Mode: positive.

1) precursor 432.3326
++++ [> 50 %] at m/z 81.0702 [C6H9+]; 83.0858 [C6H11+]; 95.0856 [C7H11+]; 97.1012 [C7H13+]; 135.1168 [C10H15+]; 231.1590 [C12H23O4+]; 245.2267; 263.2370.
+++ [20–50 %] at m/z 93.0698 [C7H9+]; 107.0855 [C8H11+]; 109.1010 [C8H13+]; 111.1169 [C8H15+]; 119.0855 [C9H11+]; 121.1013 [C9H13+]; 123.1168 [C9H15+]; 125.0960 [C8H13O+]; 133.1011 [C10H13+]; 139.1116 [C9H15O+]; 147.1165 [C11H15+]; 149.1325 [C11H17+]; 153.1274 [C10H17O+]; 161.1324 [C12H17+]; 165.1277 [C11H17O+]; 175.1484 [C13H19+]; 203.1269 [C10H19O4+]; 217.1430 [C11H21O4+]; 257.2114 [C15H29O3+]; 295.2631 [C19H35O2+]; 355.2846 [C21H39O4+ loss of C2H7NO2].
++ [5–20 %] at m/z 97.0649 [C6H9O+]; 105.0700 [C8H9+]; 111.0804 [C7H11O+]; 151.1118 [C10H15O+]; 163.1485 [C12H19+]; 179.1434 [C12H19O+]; 291.2327.
What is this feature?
The ion is C23H46NO6+. Class: Fatty Acyls. Estimated probability 1.00. RT = 11.1 min

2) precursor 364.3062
++++ [> 50 %] at m/z 117.0546 [C5H9O3+].
+++ [20–50 %] at m/z 179.0914 [C7H15O5+].
++ [5–20 %] at m/z 87.0442 [C4H7O2+]; 89.0598; 119.0704 [C5H11O3+]; 185.1326 [C14H17+]; 323.2403; 364.3010.
+ [≤ 5 %] at m/z 85.1014 [C6H13+]; 103.0390; 107.0704 [C4H11O3+]; 147.0650; 151.0968.
Identity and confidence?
Tentatively methyl 2-[2-(2-dodecoxyethoxy)ethoxy]acetate, CCCCCCCCCCCCOCCOCCOCC(=O)OC or a related isomer (C19H38O5, [M+NH4]+). Estimated probability 0.55. RT = 11.2 min.
Structure candidates for C19H38O5 [M+NH4]+, most likely first: methyl 2-[2-(2-dodecoxyethoxy)ethoxy]acetate, CCCCCCCCCCCCOCCOCCOCC(=O)OC, p=55% | none of these, p=45%

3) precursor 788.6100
++++ [> 50 %] at m/z 115.1118 [C7H15O+]; 173.1537 [C10H21O2+].
+++ [20–50 %] at m/z 117.0911 [C6H13O2+].
++ [5–20 %] at m/z 97.1014 [C7H13+]; 101.0961 [C6H13O+]; 175.1331 [C9H19O3+]; 179.1090; 231.1956 [C13H27O3+]; 295.2286.
Best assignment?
Likely formula C40H82O13 ([M+NH4]+, ion C40H86NO13+). Estimated probability 0.88. RT = 11.3 min.
Structure candidates for C40H82O13 [M+NH4]+, most likely first: CCCCOCC(C)OCC(C)OCC(C)OCC(C)OCC(C)OCC(C)OCC(C)OCC(C)OCC(C)OCC(C)OCC(C)OCC(C)O, p=49% | CCCCOC(C)COC(C)COC(C)COC(C)COC(C)COC(C)COC(C)COC(C)COC(C)COC(C)COC(C)COC(C)CO, p=15% | none of these, p=36%

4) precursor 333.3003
++++ [> 50 %] at m/z 89.0598; 203.1277; 204.1312.
+++ [20–50 %] at m/z 85.1012 [C6H13+]; 125.0962 [C8H13O+]; 151.0965 [C6H15O4+].
++ [5–20 %] at m/z 83.0858 [C6H11+]; 97.1012 [C7H13+]; 98.1045; 107.0856 [C8H11+]; 126.0996; 133.0859; 135.0806; 136.0834; 153.0911; 154.0948; 189.1120.
+ [≤ 5 %] at m/z 81.0699; 107.0699 [C4H11O3+]; 108.0887; 158.1252; 185.1167; 186.1203; 190.1148; 283.2408; 301.2149.
Annotation?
Likely formula C19H40O4 ([M+H]+, ion C19H41O4+). Class: Organooxygen compounds. Estimated probability 0.81. RT = 11.2 min.
Structure candidates for C19H40O4 [M+H]+, most likely first: 2-[2-(2-tridecoxyethoxy)ethoxy]ethanol, CCCCCCCCCCCCCOCCOCCOCCO, p=45% | none of these, p=55%

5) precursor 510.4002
++++ [> 50 %] at m/z 117.0547 [C5H9O3+].
++ [5–20 %] at m/z 85.1014 [C6H13+]; 89.0598 [C4H9O2+]; 111.1168 [C8H15+]; 133.0859 [C6H13O3+]; 161.0809 [C7H13O4+]; 311.1699 [C13H27O8+]; 510.4008 [precursor].
+ [≤ 5 %] at m/z 83.0857; 87.0442; 97.1012; 177.1126 [C8H17O4+].
What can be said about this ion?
Tentatively CCCCCCCCCCCCCOCCOCCOCCOCCOCCOCC(=O)OC or a related isomer (C26H52O8, [M+NH4]+). Class: Carboxylic acids and derivatives. Estimated probability 0.51. RT = 11.1 min.
Structure candidates for C26H52O8 [M+NH4]+, most likely first: CCCCCCCCCCCCCOCCOCCOCCOCCOCCOCC(=O)OC, p=51% | none of these, p=49%

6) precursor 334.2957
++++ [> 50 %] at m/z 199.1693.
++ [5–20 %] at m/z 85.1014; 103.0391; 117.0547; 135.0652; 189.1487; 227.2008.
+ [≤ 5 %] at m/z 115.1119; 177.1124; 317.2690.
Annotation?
Likely formula C18H36O4 ([M+NH4]+, ion C18H40NO4+). Much of the strong signal is not assigned to this ion. RT = 11.2 min

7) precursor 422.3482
++++ [> 50 %] at m/z 117.0547 [C5H9O3+].
+++ [20–50 %] at m/z 87.0442 [C4H7O2+]; 223.1177 [C9H19O6+].
++ [5–20 %] at m/z 85.1014 [C6H13+]; 89.0598; 163.0967 [C7H15O4+].
+ [≤ 5 %] at m/z 103.0390 [C4H7O3+]; 161.0814; 191.0916.
Which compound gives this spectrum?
Tentatively methyl 2-[2-[2-(2-tridecoxyethoxy)ethoxy]ethoxy]acetate, CCCCCCCCCCCCCOCCOCCOCCOCC(=O)OC or a related isomer (C22H44O6, [M+NH4]+). Class: Carboxylic acids and derivatives. Estimated probability 0.61. RT = 11.2 min.
Structure candidates for C22H44O6 [M+NH4]+, most likely first: methyl 2-[2-[2-(2-tridecoxyethoxy)ethoxy]ethoxy]acetate, CCCCCCCCCCCCCOCCOCCOCCOCC(=O)OC, p=61% | none of these, p=39%

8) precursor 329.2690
++++ [> 50 %] at m/z 139.1118 [C9H15O+]; 217.1437 [C11H21O4+].
+++ [20–50 %] at m/z 121.1012 [C9H13+].
++ [5–20 %] at m/z 81.0701 [C6H9+]; 93.0700 [C7H9+]; 95.0856 [C7H11+]; 97.1010 [C7H13+]; 111.1170 [C8H15+]; 127.1113 [C8H15O+]; 131.0858 [C10H11+]; 149.0961 [C10H13O+]; 171.1380 [C10H19O2+]; 197.1536 [C12H21O2+]; 203.1280 [C10H19O4+].
+ [≤ 5 %] at m/z 79.0544; 97.0648; 107.0856 [C8H11+]; 109.1012 [C8H13+]; 167.1066 [C10H15O2+].
What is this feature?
Tentatively 10-O-hexyl 1-O-propyl decanedioate, CCCCCCOC(=O)CCCCCCCCC(=O)OCCC or a related isomer (C19H36O4, [M+H]+). Class: Fatty Acyls. Estimated probability 0.51. RT = 11.3 min

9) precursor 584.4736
++++ [> 50 %] at m/z 89.0598 [C4H9O2+]; 133.0859 [C6H13O3+].
++ [5–20 %] at m/z 85.1013 [C6H13+]; 87.0442 [C4H7O2+]; 97.1014 [C7H13+]; 117.0909 [C6H13O2+]; 177.1121 [C8H17O4+]; 285.2794 [C18H37O2+]; 371.2279 [C16H35O9+]; 567.4471 [C30H63O9+ loss of NH3].
+ [≤ 5 %] at m/z 83.0856 [C6H11+]; 111.1169 [C8H15+]; 329.3044.
Which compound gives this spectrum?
Tentatively CCCCCCCCCCCCCCOCCOCCOCCOCCOCCOCCOCCOCCO or a related isomer (C30H62O9, [M+NH4]+). Class: Organooxygen compounds. Estimated probability 0.65. RT = 11.3 min.
Structure candidates for C30H62O9 [M+NH4]+, most likely first: CCCCCCCCCCCCCCOCCOCCOCCOCCOCCOCCOCCOCCO, p=65% | none of these, p=35%

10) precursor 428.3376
++++ [> 50 %] at m/z 221.1539 [C14H21O2+].
++ [5–20 %] at m/z 165.0911 [C10H13O2+]; 193.1586 [C13H21O+]; 219.1745 [C15H23O+]; 220.1780; 221.1799; 249.1850.
+ [≤ 5 %] at m/z 111.1169; 153.0911 [C9H13O2+]; 203.1430.
Which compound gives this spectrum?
Best ion formula, uncertain: C24H46NO5+. Estimated probability 0.56. RT = 11.3 min

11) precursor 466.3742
++++ [> 50 %] at m/z 117.0547 [C5H9O3+].
++ [5–20 %] at m/z 85.1014 [C6H13+]; 89.0599; 133.0860; 161.0812 [C7H13O4+]; 267.1440 [C11H23O7+].
+ [≤ 5 %] at m/z 87.0443; 103.0755 [C5H11O2+]; 111.1170; 131.0340 [C5H7O4+].
Best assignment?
Tentatively CCCCCCCCCCCCCOCCOCCOCCOCCOCC(=O)OC or a related isomer (C24H48O7, [M+NH4]+). Class: Carboxylic acids and derivatives. Estimated probability 0.61. RT = 11.1 min.
Structure candidates for C24H48O7 [M+NH4]+, most likely first: CCCCCCCCCCCCCOCCOCCOCCOCCOCC(=O)OC, p=61% | none of these, p=39%

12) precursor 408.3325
++++ [> 50 %] at m/z 117.0547 [C5H9O3+].
++ [5–20 %] at m/z 85.1013 [C6H13+]; 89.0598; 163.0966 [C7H15O4+]; 223.1178 [C9H19O6+].
+ [≤ 5 %] at m/z 87.0442 [C4H7O2+]; 161.0810; 257.2476.
Annotation?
[M+NH4]+ of C21H42O6; probably methyl 2-[2-[2-(2-dodecoxyethoxy)ethoxy]ethoxy]acetate, CCCCCCCCCCCCOCCOCCOCCOCC(=O)OC or a near isomer. Class: Carboxylic acids and derivatives. Estimated probability 0.73. RT = 11.2 min.
Structure candidates for C21H42O6 [M+NH4]+, most likely first: methyl 2-[2-[2-(2-dodecoxyethoxy)ethoxy]ethoxy]acetate, CCCCCCCCCCCCOCCOCCOCCOCC(=O)OC, p=73% | none of these, p=27%

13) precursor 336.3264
++++ [> 50 %] at m/z 81.0701 [C6H9+]; 83.0857 [C6H11+]; 95.0856 [C7H11+]; 97.1013 [C7H13+]; 109.1012 [C8H13+]; 224.1072; 319.2998 [C22H39O+ loss of NH3].
+++ [20–50 %] at m/z 93.0700 [C7H9+]; 107.0855 [C8H11+]; 111.1169 [C8H15+]; 119.0857 [C9H11+]; 121.1010 [C9H13+]; 123.1169 [C9H15+]; 133.1011 [C10H13+]; 135.1169 [C10H15+]; 147.1165 [C11H15+]; 301.2890 [C22H37+ loss of H2O + NH3]; 336.3263 [precursor].
++ [5–20 %] at m/z 79.0543 [C6H7+]; 85.1013 [C6H13+]; 91.0541 [C7H7+]; 97.0648 [C6H9O+]; 100.0757 [C5H10NO+]; 105.0699 [C8H9+]; 111.0806 [C7H11O+]; 114.0915 [C6H12NO+]; 128.1067 [C7H14NO+]; 137.1326 [C10H17+]; 149.1324 [C11H17+]; 151.1479 [C11H19+]; 161.1328 [C12H17+]; 163.1486 [C12H19+]; 175.1484 [C13H19+]; 189.1643; 219.2108 [C16H27+]; 318.2223.
Identity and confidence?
Tentatively the lipid FA 22:2 amide (C22H41NO, [M+H]+). Estimated probability 0.72. RT = 11.3 min

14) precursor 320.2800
++++ [> 50 %] at m/z 117.0547 [C5H9O3+].
+++ [20–50 %] at m/z 103.0390 [C4H7O3+]; 135.0652 [C5H11O4+].
++ [5–20 %] at m/z 85.1013 [C6H13+]; 303.2530 [C17H35O4+ loss of NH3].
Annotation?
Tentatively methyl 2-(2-dodecoxyethoxy)acetate, CCCCCCCCCCCCOCCOCC(=O)OC or a related isomer (C17H34O4, [M+NH4]+). Estimated probability 0.50. RT = 11.2 min.
Structure candidates for C17H34O4 [M+NH4]+, most likely first: methyl 2-(2-dodecoxyethoxy)acetate, CCCCCCCCCCCCOCCOCC(=O)OC, p=42% | none of these, p=58%

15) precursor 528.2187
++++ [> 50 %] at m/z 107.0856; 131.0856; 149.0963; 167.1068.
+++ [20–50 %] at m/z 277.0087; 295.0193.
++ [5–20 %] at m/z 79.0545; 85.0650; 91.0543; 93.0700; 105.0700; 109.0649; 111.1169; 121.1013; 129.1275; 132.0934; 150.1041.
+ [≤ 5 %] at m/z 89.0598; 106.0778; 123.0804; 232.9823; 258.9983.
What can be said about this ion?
Small ions: 167.1068 C10H15O2+, 149.0963 C10H13O+, 131.0856 C10H11+, 129.1275 C8H17O+, 121.1013 C9H13+, 111.1169 C8H15+, 109.0649 C7H9O+, 107.0856 C8H11+, 105.0700 C8H9+, 93.0700 C7H9+, 91.0543 C7H7+, 85.0650 C5H9O+, 79.0545 C6H7+. Tentative formulas, best first: C25H39NO7PS+ 0.12. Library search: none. RT = 11.3 min

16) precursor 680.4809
++++ [> 50 %] at m/z 439.2036 [C26H32O4P+]; 495.2661 [C30H40O4P+]; 551.3282 [C34H48O4P+]; 607.3911 [C38H56O4P+ loss of C4H11N].
+++ [20–50 %] at m/z 383.1408 [C22H24O4P+]; 663.4536 [C42H64O4P+ loss of NH3].
++ [5–20 %] at m/z 327.0787 [C18H16O4P+].
Which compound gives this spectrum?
Likely Tris(2,4-di-tert-butylphenyl)phosphate, CC(C)(C)c1ccc(OP(=O)(Oc2ccc(C(C)(C)C)cc2C(C)(C)C)Oc2ccc(C(C)(C)C)cc2C(C)(C)C)c(C(C)(C)C)c1 (C42H63O4P, [M+NH4]+). Class: Organic phosphoric acids and derivatives. Estimated probability 0.84. RT = 11.2 min.
Structure candidates for C42H63O4P [M+NH4]+, most likely first: Tris(2,4-di-tert-butylphenyl)phosphate, CC(C)(C)c1ccc(OP(=O)(Oc2ccc(C(C)(C)C)cc2C(C)(C)C)Oc2ccc(C(C)(C)C)cc2C(C)(C)C)c(C(C)(C)C)c1, p=84% | none of these, p=16%

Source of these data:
Source given for the study: environmental samples
Mass spectrometer: Q Exactive
Preparation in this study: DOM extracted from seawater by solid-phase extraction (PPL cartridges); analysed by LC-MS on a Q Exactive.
Extract: solid-phase extraction (PPL)
Material: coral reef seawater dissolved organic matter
Setting: coral reef
Method: Q Exactive LC-MS
Dataset: DOM - Curacao Coral Reef
Repository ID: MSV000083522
